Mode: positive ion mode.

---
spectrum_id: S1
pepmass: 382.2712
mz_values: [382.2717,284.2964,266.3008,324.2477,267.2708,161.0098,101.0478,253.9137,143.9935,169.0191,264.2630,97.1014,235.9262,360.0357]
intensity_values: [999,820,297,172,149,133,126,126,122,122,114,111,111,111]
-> Tentatively the lipid SPBP 18:0;O2 (C18H40NO5P, [M+H]+). Observed at 3.5 min.

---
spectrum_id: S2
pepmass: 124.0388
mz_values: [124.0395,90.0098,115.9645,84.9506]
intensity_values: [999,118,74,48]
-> Ion formula probably C6H6NO2+. Observed at 3.6 min.

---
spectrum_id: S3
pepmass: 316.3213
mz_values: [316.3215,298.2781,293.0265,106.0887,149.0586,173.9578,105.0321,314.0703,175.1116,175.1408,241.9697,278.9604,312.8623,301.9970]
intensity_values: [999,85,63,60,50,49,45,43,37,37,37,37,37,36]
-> Ion formula probably C19H42NO2+. Observed at 3.6 min.

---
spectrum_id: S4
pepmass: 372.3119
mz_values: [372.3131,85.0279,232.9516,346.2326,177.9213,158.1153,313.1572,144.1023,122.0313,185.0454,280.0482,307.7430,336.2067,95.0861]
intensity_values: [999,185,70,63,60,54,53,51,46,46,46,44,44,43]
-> Ion formula probably C21H42NO4+. Observed at 3.7 min.

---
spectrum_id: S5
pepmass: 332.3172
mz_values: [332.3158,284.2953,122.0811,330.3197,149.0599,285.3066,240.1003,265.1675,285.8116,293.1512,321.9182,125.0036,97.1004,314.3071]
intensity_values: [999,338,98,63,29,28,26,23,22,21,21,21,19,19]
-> Ion formula probably C19H42NO3+. Observed at 3.8 min.
Fragment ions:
  97.1004 = C7H13+
  122.0811 = C4H12NO3+
  284.2953 = C18H38NO+
  314.3071 = C19H40NO2+
  332.3158 = C19H42NO3+ precursor

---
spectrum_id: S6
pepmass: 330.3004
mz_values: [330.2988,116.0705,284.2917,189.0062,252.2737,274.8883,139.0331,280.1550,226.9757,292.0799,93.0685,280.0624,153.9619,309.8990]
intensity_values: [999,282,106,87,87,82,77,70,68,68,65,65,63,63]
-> Ion formula probably C19H40NO3+. Observed at 3.8 min.

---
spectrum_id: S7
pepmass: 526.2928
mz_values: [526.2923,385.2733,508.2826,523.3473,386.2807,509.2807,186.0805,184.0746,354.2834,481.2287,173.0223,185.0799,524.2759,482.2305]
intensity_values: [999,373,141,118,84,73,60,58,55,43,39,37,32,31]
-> Composition C27H45NO7P+; not identified further. Observed at 3.8 min.

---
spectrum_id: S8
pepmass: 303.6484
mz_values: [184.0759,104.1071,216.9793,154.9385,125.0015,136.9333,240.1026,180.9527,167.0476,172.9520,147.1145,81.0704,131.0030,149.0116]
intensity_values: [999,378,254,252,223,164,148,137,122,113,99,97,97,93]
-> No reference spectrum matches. No formula scored well. Observed at 3.9 min.

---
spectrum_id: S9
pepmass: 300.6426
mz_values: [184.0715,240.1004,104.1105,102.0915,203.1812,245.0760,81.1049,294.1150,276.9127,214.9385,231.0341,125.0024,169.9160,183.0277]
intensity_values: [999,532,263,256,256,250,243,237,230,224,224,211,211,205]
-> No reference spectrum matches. No formula scored well. Observed at 3.9 min.

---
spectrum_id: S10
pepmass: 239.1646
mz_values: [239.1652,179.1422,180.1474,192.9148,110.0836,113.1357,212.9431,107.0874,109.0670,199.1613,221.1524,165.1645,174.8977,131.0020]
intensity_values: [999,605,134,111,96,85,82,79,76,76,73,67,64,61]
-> Ion formula probably C14H23O3+. Observed at 4.1 min.

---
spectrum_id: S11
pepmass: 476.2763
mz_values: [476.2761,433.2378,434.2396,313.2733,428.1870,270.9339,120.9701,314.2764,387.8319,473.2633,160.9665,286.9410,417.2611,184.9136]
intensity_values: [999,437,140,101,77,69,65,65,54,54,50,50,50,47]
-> Ion formula probably C21H44NNaO7P+. Observed at 4.1 min.

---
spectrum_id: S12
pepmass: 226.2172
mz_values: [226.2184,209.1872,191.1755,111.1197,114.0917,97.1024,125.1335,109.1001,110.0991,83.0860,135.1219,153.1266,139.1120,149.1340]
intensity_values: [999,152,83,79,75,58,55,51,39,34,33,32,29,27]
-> Ion formula probably C14H28NO+. Observed at 4.1 min.

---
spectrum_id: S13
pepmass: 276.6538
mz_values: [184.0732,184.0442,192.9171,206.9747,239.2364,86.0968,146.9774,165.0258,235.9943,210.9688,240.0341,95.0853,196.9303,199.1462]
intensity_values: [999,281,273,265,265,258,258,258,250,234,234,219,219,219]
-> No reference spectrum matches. No formula scored well. Observed at 4.1 min.

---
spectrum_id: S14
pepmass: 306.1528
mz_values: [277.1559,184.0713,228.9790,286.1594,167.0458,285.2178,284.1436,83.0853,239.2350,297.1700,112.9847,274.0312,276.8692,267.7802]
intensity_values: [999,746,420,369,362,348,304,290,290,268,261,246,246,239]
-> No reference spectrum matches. No formula scored well. Observed at 4.2 min.

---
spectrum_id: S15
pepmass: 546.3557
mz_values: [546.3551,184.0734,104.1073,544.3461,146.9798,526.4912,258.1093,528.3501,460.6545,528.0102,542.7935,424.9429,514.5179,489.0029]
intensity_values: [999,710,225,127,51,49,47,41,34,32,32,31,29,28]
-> Likely formula C28H52NO7P ([M+H]+, ion C28H53NO7P+). Class: Glycerophospholipids. Observed at 4.2 min.
Fragment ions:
  104.1073 = C5H14NO+
  184.0734 = C5H15NO4P+
  258.1093 = C8H21NO6P+
  528.3501 = C28H51NO6P+
  546.3551 = C28H53NO7P+ precursor

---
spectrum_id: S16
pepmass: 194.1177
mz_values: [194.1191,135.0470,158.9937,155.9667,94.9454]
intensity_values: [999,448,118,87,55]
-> Ion formula probably C11H16NO2+. Observed at 4.3 min.

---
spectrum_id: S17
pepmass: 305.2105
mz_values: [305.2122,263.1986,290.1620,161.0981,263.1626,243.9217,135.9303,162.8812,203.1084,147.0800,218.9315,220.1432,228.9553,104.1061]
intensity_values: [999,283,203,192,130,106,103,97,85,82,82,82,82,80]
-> Ion formula probably C19H29O3+. Observed at 4.3 min.

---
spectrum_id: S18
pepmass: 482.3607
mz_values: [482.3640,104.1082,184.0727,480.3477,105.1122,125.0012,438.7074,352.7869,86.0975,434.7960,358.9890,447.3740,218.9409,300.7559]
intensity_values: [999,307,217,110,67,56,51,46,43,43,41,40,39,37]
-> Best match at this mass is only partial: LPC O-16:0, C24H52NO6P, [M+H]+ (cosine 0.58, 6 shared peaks). Ranked ion formulas (unconfirmed): C24H53NO6P+ (38% of fragment height). Observed at 4.4 min.

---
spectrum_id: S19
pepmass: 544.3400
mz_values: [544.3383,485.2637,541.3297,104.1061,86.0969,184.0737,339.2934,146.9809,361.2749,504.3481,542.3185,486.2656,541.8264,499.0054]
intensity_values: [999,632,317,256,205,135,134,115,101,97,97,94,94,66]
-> Likely formula C26H52NO7P ([M+Na]+, ion C26H52NNaO7P+). Observed at 4.4 min.
Fragment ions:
  86.0969 = C5H12N+
  104.1061 = C5H14NO+
  146.9809 = C2H5NaO4P+
  485.2637 = C23H43NaO7P+
  504.3481 = C26H51NO6P+
  544.3383 = C26H52NNaO7P+ precursor

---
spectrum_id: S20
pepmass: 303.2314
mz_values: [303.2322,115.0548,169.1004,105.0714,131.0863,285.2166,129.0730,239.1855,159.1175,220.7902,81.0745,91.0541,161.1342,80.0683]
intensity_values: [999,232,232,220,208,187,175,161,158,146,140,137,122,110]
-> Composition C20H31O2+; not identified further. Observed at 4.5 min.

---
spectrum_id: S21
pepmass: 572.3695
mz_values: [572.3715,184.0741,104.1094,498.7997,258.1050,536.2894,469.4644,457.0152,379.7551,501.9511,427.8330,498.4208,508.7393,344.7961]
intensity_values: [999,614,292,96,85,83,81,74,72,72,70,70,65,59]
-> Ion formula probably C30H55NO7P+. Observed at 4.5 min.

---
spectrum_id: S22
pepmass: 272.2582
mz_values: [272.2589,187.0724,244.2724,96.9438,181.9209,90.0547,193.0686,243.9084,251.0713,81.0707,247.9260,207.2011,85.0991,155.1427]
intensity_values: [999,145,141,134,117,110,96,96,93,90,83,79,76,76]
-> Ion formula probably C16H34NO2+. A better scan would help confirm this. Observed at 4.6 min.

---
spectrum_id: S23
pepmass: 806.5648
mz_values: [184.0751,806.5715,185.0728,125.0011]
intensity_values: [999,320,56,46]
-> Probably PC 38:6, C46H80NO8P, as [M+H]+. Observed at 4.6 min.
Fragment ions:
  125.0011 = C2H6O4P+
  806.5715 = C46H81NO8P+ precursor

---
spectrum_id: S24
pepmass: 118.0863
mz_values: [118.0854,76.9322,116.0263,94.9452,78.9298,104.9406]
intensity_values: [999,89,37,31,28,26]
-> Composition C5H12NO2+; not identified further. Observed at 4.6 min.

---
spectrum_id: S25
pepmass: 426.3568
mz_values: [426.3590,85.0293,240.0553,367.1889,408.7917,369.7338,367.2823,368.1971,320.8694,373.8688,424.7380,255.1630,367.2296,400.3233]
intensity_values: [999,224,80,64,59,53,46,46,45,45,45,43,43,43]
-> Composition C25H48NO4+; not identified further. A better scan would help confirm this. Observed at 4.8 min.

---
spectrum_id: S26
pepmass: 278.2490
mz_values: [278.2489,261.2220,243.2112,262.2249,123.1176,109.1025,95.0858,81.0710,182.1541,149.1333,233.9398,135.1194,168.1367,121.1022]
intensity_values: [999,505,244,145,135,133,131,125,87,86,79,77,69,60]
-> Tentatively the lipid FA 18:3 amide (C18H31NO, [M+H]+). Observed at 4.9 min.
Fragment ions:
  81.0710 = C6H9+
  95.0858 = C7H11+
  109.1025 = C8H13+
  121.1022 = C9H13+
  123.1176 = C9H15+
  149.1333 = C11H17+
  182.1541 = C11H20NO+
  243.2112 = C18H27+
  261.2220 = C18H29O+
  278.2489 = C18H32NO+ precursor

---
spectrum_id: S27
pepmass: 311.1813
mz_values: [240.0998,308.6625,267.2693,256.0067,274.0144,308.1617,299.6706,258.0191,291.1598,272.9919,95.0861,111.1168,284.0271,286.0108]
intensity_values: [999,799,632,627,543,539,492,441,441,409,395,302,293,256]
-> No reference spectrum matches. No formula scored well. Observed at 5.1 min.

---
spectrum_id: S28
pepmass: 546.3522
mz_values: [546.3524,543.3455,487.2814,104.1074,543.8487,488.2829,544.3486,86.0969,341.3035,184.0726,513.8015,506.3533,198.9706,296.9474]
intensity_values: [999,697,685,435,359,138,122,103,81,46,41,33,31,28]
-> Composition C26H54NNaO7P+; not identified further. Observed at 5.1 min.

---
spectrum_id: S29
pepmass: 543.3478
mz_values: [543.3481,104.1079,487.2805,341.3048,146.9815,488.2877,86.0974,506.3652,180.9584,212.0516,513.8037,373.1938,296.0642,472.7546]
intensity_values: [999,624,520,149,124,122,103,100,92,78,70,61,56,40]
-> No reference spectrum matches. No formula scored well. Observed at 5.1 min.

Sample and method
Species: Mus musculus
MS platform: Bruker impact HD (Q-TOF)
This injection: material: serum; time: embryonic day 17.5
Dataset: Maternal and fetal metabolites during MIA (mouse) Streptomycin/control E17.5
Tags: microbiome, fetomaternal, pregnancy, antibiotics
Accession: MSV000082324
